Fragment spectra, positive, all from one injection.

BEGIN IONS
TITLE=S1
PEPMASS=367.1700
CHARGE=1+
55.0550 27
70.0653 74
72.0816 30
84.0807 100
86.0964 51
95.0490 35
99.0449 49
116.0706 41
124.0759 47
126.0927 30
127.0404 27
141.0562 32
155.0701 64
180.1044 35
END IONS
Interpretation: By mass alone: 116.0706 C5H10NO2+, 99.0449 C5H7O2+, 86.0964 C5H12N+, 84.0807 C5H10N+, 72.0816 C4H10N+, 70.0653 C4H8N+, 55.0550 C4H7+. Often a marker: 86.0964 (leucine or isoleucine immonium), 84.0807 (lysine or pipecolate immonium), 70.0653 (proline immonium); isomers are possible. RT 2.2 min.

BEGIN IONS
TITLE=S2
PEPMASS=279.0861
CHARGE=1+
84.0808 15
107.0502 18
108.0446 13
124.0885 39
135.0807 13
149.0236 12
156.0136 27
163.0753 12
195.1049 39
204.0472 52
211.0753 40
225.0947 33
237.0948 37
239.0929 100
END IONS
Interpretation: By mass alone: 107.0502 C7H7O+, 84.0808 C5H10N+. Often a marker: 84.0808 (lysine or pipecolate immonium); isomers are possible. RT 2.2 min.

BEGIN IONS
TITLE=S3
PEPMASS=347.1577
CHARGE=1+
70.0654 30 C4H8N+
84.0807 37 C5H10N+
125.0600 28 C7H9O2+
125.0961 33
137.0598 54 C8H9O2+
149.0597 27 C9H9O2+
153.0546 30 C8H9O3+
166.0885 24
169.1222 24 C10H17O2+
180.1044 24
204.0636 27
209.1172 39 C12H17O3+
317.1490 28 C17H21N2O4+
347.1576 100 C18H23N2O5+ (precursor)
END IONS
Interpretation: Ion formula probably C18H23N2O5+. A better scan would help confirm this. (p = 0.74). RT 2.3 min.

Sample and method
Organism or sample type: Homo sapiens
Instrument: Q Exactive
Preparation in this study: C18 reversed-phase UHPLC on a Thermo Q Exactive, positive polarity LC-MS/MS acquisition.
Method: C18 RP-UHPLC, positive mode, Q Exactive
Material: feces
Dataset: ONR HumanStudy
